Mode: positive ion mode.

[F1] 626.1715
177.055 (100, C10H9O3+), 145.028 (30, C9H5O2+), 181.049 (17, C9H9O4+), 178.058 (11), 117.033 (3), 146.032 (3)
Annotation: Ion C27H32NO16+, likely [M+NH4]+ of C27H28O16; structure open. It comes off at 182 s.

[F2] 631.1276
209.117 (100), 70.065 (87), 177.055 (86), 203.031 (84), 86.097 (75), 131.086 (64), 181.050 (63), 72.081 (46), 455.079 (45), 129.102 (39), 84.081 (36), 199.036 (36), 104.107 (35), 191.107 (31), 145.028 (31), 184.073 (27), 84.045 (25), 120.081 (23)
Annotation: Small ions: 131.086 C10H11+, 129.102 C6H13N2O+, 120.081 C8H10N+, 104.107 C5H14NO+, 86.097 C5H12N+, 84.081 C5H10N+, 84.045 C4H6NO+, 72.081 C4H10N+, 70.065 C4H8N+. It comes off at 183 s.

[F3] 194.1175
194.117 (100, C11H16NO2+ precursor), 177.055 (58), 138.055 (48, C7H8NO2+), 145.028 (31), 82.065 (14, C5H8N+), 148.112 (14, C10H14N+), 135.117 (13, C10H15+), 135.044 (12, C8H7O2+), 93.070 (8, C7H9+), 94.065 (8, C6H8N+), 79.054 (6, C6H7+), 161.060 (6), 133.065 (5, C9H9O+), 107.086 (4, C8H11+), 105.070 (4, C8H9+), 117.033 (4, C8H5O+), 133.101 (4, C10H13+), 81.070 (4, C6H9+)
Annotation: Ion C11H16NO2+, likely [M+H]+ of C11H15NO2; structure open. It comes off at 183 s.

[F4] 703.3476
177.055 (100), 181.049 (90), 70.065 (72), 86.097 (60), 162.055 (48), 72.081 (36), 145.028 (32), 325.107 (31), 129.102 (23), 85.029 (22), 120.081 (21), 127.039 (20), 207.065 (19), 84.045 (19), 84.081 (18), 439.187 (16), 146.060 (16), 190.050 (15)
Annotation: Small ions: 129.102 C6H13N2O+, 127.039 C6H7O3+, 120.081 C8H10N+, 86.097 C5H12N+, 85.029 C4H5O2+, 84.081 C5H10N+, 84.045 C4H6NO+, 72.081 C4H10N+, 70.065 C4H8N+. It comes off at 183 s.

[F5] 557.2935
557.294 (100, C27H42N4NaO7+ precursor), 86.097 (75, C5H12N+), 70.065 (55, C4H8N+), 72.081 (37, C4H10N+), 177.055 (30, C10H9O3+), 84.081 (27, C5H10N+), 129.102 (26, C6H13N2O+), 84.044 (21, C4H6NO+), 120.081 (20, C8H10N+), 85.029 (19, C4H5O2+), 124.039 (19, C6H6NO2+), 147.043 (19, C9H7O2+), 140.068 (16, C5H11NNaO2+), 146.060 (16, C9H8NO+), 127.039 (15, C6H7O3+), 255.065 (14), 110.071 (13, C5H8N3+), 102.055 (12, C4H8NO2+)
Annotation: Ion formula probably C27H42N4NaO7+. Another ion of the same compound would help confirm this. It comes off at 184 s.

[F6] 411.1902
177.055 (100, C10H9O3+), 147.044 (39, C9H7O2+), 235.144 (27, C13H19N2O2+), 145.028 (23, C9H5O2+), 265.154 (22, C14H21N2O3+), 357.254 (15), 178.058 (12), 70.065 (9, C4H8N+), 72.081 (7, C4H10N+), 375.264 (7), 201.091 (5, C13H13O2+), 218.117 (5, C13H16NO2+), 248.128 (5, C14H18NO3+), 271.169 (5, C18H23O2+), 328.226 (5), 89.107 (4, C4H13N2+), 393.277 (4), 393.226 (4)
Annotation: Tentatively COc1cc(C=CC(=O)NCCCCNC(=O)C=Cc2ccc(O)cc2)ccc1O (C23H26N2O5, [M+H]+). It comes off at 184 s.
Structure candidates for C23H26N2O5 [M+H]+, most likely first: COc1cc(C=CC(=O)NCCCCNC(=O)C=Cc2ccc(O)cc2)ccc1O, p=0.70; Coumaroyl feruloylputrescine, COc1cc(C=CC(=O)N(CCCCN)C(=O)C=Cc2ccc(O)cc2)ccc1O, p=0.04; other, p=0.26

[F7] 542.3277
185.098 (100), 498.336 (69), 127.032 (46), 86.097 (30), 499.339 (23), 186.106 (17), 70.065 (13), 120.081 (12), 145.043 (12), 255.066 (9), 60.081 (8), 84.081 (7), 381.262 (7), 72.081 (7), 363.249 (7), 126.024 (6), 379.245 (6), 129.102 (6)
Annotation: Small ions: 120.081 C8H10N+, 86.097 C5H12N+, 84.081 C5H10N+, 72.081 C4H10N+, 70.065 C4H8N+, 60.081 C3H10N+. It comes off at 185 s.

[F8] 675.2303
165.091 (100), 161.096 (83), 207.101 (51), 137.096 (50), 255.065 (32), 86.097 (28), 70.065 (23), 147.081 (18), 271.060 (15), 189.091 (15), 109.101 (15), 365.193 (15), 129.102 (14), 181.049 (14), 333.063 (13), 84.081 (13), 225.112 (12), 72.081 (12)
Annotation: Formula candidates: C21H43N2O22+ (score 0.89, explains 100%). If C21H43N2O22+: peaks explained: 365.193 C15H29N2O8+, 271.060 C15H11O5+, 255.065 C15H11O4+, 225.112 C12H17O4+, 207.101 C12H15O3+, 189.091 C12H13O2+, 181.049 C9H9O4+, 165.091 C10H13O2+, 161.096 C11H13O+, 147.081 C10H11O+, 137.096 C9H13O+, 129.102 C6H13N2O+, 109.101 C8H13+, 86.097 C5H12N+, 84.081 C5H10N+, 72.081 C4H10N+, 70.065 C4H8N+. It comes off at 185 s.

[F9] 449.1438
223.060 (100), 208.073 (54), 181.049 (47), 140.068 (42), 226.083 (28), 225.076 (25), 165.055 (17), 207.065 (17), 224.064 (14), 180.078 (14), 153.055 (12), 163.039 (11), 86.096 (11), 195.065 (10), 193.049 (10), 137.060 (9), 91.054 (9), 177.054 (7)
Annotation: Small ions: 153.055 C8H9O3+, 91.054 C7H7+, 86.096 C5H12N+. It comes off at 185 s.

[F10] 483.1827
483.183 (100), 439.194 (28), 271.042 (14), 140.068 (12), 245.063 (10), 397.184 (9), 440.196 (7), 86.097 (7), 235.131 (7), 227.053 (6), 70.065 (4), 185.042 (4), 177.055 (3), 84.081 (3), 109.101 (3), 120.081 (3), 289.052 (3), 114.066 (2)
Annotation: Mass differences fit CO2 to 439.194, C3H2O3 to 397.184. Small ions: 120.081 C8H10N+, 109.101 C8H13+, 86.097 C5H12N+, 84.081 C5H10N+, 70.065 C4H8N+. It comes off at 186 s.

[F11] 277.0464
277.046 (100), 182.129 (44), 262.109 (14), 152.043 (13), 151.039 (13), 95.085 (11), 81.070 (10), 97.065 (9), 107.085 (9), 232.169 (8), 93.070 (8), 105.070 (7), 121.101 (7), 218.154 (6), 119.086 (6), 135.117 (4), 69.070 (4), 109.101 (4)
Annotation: The ion is C15H10NaO4+. Another ion of the same compound would help confirm this. It comes off at 187 s.

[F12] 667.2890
177.055 (100, C10H9O3+), 145.028 (27, C9H5O2+), 209.081 (20, C11H13O4+), 85.029 (12, C4H5O2+), 345.097 (12, C18H17O7+), 70.065 (12, C4H8N+), 86.097 (9, C5H12N+), 127.039 (9, C6H7O3+), 201.054 (8, C12H9O3+), 178.058 (8), 97.028 (8, C5H5O2+), 181.086 (6, C10H13O3+), 72.081 (6, C4H10N+), 265.154 (6, C14H21N2O3+), 207.065 (5, C11H11O4+), 149.060 (5, C9H9O2+), 167.070 (5, C9H11O3+), 147.044 (5, C9H7O2+)
Annotation: Ion formula probably C35H43N2O11+. This scan alone may not settle the call. It comes off at 189 s.

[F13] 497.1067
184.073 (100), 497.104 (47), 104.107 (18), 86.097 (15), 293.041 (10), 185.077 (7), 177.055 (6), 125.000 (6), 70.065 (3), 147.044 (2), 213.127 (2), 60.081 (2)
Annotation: Small ions: 104.107 C5H14NO+, 86.097 C5H12N+. Formula candidates: C19H22N4O10P+ (score 0.16, explains 97%). It comes off at 191 s.

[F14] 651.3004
337.118 (100, C19H17N2O4+), 338.124 (45), 436.223 (23, C25H30N3O4+), 311.138 (20, C18H19N2O3+), 369.145 (20, C20H21N2O5+), 462.202 (19, C26H28N3O5+), 166.086 (19, C9H12NO2+), 494.230 (18), 339.132 (16, C19H19N2O4+), 309.122 (15, C18H17N2O3+), 310.130 (12, C15H20NO6+), 297.123 (12, C17H17N2O3+), 70.065 (10, C4H8N+), 370.150 (10), 124.076 (10, C7H10NO+), 164.071 (9, C9H10NO2+), 86.097 (9, C5H12N+), 371.159 (9, C20H23N2O5+)
Annotation: Ion formula probably C34H43N4O9+. Another ion of the same compound would help confirm this. It comes off at 194 s.

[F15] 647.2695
285.123 (100, C16H17N2O3+), 303.133 (60, C16H19N2O4+), 243.113 (42, C14H15N2O2+), 301.118 (16, C16H17N2O4+), 204.066 (15, C11H10NO3+), 286.126 (15), 140.071 (12, C7H10NO2+), 206.081 (10, C11H12NO3+), 86.097 (9, C5H12N+), 304.137 (9), 70.065 (9, C4H8N+), 255.113 (8, C15H15N2O2+), 85.028 (7, C4H5O2+), 313.118 (6, C17H17N2O4+), 244.116 (6), 127.039 (5, C6H7O3+), 174.055 (5, C10H8NO2+), 72.081 (5, C4H10N+)
Annotation: Ion formula probably C34H39N4O9+. Another ion of the same compound would help confirm this. It comes off at 195 s.

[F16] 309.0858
263.081 (100, C16H11N2O2+), 309.086 (94, C17H13N2O4+ precursor), 281.092 (45, C16H13N2O3+), 264.084 (20), 282.095 (9), 206.084 (5), 235.086 (2), 177.054 (2)
Annotation: Likely Flazin, O=C(O)c1cc2c([nH]c3ccccc32)c(-c2ccc(CO)o2)n1 (C17H12N2O4, [M+H]+). It comes off at 195 s.
Structure candidates for C17H12N2O4 [M+H]+, most likely first: Flazin, O=C(O)c1cc2c([nH]c3ccccc32)c(-c2ccc(CO)o2)n1, p=0.75; other, p=0.25

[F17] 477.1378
273.075 (100, C15H13O5+), 153.018 (40, C7H5O4+), 171.029 (26, C7H7O5+), 274.079 (16), 272.063 (14), 109.028 (13, C6H5O2+), 187.060 (11, C8H11O5+), 127.039 (11, C6H7O3+), 271.060 (9, C15H11O5+), 81.034 (9, C5H5O+), 147.044 (8, C9H7O2+), 69.034 (8, C4H5O+), 195.029 (5, C9H7O5+), 85.028 (5, C4H5O2+), 97.028 (5, C5H5O2+), 154.022 (3), 99.044 (2), 447.347 (2)
Annotation: Tentatively CC(=O)OCC1OC(Oc2cc(O)c3c(c2)OC(c2ccc(O)cc2)CC3=O)C(O)C(O)C1O or a related isomer (C23H24O11, [M+H]+). It comes off at 195 s.
Structure candidates for C23H24O11 [M+H]+, most likely first: CC(=O)OCC1OC(Oc2cc(O)c3c(c2)OC(c2ccc(O)cc2)CC3=O)C(O)C(O)C1O, p=0.11; other, p=0.89

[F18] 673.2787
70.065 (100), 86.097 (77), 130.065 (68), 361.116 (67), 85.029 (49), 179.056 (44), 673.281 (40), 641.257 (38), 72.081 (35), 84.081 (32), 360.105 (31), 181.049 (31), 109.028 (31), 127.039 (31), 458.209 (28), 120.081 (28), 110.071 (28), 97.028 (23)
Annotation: Small ions: 130.065 C9H8N+, 120.081 C8H10N+, 86.097 C5H12N+, 85.029 C4H5O2+, 84.081 C5H10N+, 72.081 C4H10N+, 70.065 C4H8N+. It comes off at 195 s.

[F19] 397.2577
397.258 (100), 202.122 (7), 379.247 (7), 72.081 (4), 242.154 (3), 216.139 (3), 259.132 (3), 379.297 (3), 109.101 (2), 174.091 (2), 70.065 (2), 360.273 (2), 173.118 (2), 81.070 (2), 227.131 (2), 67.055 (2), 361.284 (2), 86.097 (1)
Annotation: Mass differences fit H2O to 379.247. Small ions: 173.118 C9H17O3+, 109.101 C8H13+, 86.097 C5H12N+, 81.070 C6H9+, 72.081 C4H10N+, 70.065 C4H8N+, 67.055 C5H7+. It comes off at 196 s.

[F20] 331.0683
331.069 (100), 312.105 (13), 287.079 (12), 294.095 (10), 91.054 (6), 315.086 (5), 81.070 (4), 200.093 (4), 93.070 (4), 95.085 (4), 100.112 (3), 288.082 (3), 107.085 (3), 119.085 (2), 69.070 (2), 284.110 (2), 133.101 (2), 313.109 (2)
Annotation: The ion is C17H12N2NaO4+. Another ion of the same compound would help confirm this. It comes off at 196 s.

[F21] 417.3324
417.332 (100, C22H45N2O5+ precursor), 72.081 (43, C4H10N+), 167.070 (34, C9H11O3+), 255.065 (20), 181.050 (20, C9H9O4+), 70.066 (15, C4H8N+), 95.085 (15, C7H11+), 215.127 (14, C11H19O4+), 81.070 (14, C6H9+), 93.070 (13, C7H9+), 109.101 (13, C8H13+), 399.321 (13, C22H43N2O4+), 67.055 (10, C5H7+), 107.085 (10, C8H11+), 109.065 (10, C7H9O+), 91.055 (9, C7H7+), 83.086 (9, C6H11+), 119.085 (8, C9H11+)
Annotation: The ion is C22H45N2O5+. This scan alone may not settle the call. It comes off at 196 s.

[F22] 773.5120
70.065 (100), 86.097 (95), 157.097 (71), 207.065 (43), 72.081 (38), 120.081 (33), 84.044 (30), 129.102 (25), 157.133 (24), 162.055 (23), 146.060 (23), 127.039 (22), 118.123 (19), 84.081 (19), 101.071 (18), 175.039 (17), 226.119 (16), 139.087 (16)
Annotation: Small ions: 139.087 C7H11N2O+, 127.039 C6H7O3+, 120.081 C8H10N+, 118.123 C6H16NO+, 101.071 C4H9N2O+, 86.097 C5H12N+, 84.081 C5H10N+, 84.044 C4H6NO+, 72.081 C4H10N+, 70.065 C4H8N+. It comes off at 196 s.

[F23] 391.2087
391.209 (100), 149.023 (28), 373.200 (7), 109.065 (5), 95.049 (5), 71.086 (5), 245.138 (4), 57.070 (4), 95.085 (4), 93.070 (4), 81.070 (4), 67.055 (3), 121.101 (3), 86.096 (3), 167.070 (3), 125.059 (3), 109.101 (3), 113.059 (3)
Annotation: Mass differences fit H2O to 373.200. Small ions: 121.101 C9H13+, 109.101 C8H13+, 95.085 C7H11+, 95.049 C6H7O+, 93.070 C7H9+, 86.096 C5H12N+, 81.070 C6H9+, 71.086 C5H11+, 67.055 C5H7+, 57.070 C4H9+. It comes off at 197 s.

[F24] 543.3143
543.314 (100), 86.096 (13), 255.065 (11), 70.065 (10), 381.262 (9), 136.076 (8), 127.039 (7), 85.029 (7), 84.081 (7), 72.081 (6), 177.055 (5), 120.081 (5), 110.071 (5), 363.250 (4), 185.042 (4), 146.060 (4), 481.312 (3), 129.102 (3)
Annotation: Mass differences fit C6H10O5 to 381.262, C6H12O6 to 363.250. Small ions: 127.039 C6H7O3+, 120.081 C8H10N+, 86.096 C5H12N+, 85.029 C4H5O2+, 84.081 C5H10N+, 72.081 C4H10N+, 70.065 C4H8N+. It comes off at 198 s.

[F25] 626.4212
86.097 (100, C5H12N+), 127.039 (60, C6H7O3+), 85.028 (55, C4H5O2+), 115.087 (44, C5H11N2O+), 70.065 (41, C4H8N+), 227.175 (40, C12H23N2O2+), 626.424 (39, C30H56N7O7+ precursor), 199.180 (31, C11H23N2O+), 177.055 (30, C10H9O3+), 71.049 (30, C4H7O+), 185.129 (29, C9H17N2O2+), 145.050 (25, C6H9O4+), 298.212 (25, C15H28N3O3+), 109.065 (25, C7H9O+), 157.134 (24, C8H17N2O+), 216.134 (22, C9H18N3O3+), 198.124 (16, C9H16N3O2+), 72.081 (15, C4H10N+)
Annotation: Ion formula probably C30H56N7O7+. This scan alone may not settle the call. It comes off at 198 s.

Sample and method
Sample origin: Mus musculus
Acquired on: Q Exactive
Preparation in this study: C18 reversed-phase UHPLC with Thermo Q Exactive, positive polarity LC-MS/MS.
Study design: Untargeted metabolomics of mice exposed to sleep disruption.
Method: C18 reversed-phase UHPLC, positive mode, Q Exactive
Treatment: sleep disruption (group not specified)
Strain: C57BL/6N
Project: ONR MouseStudy
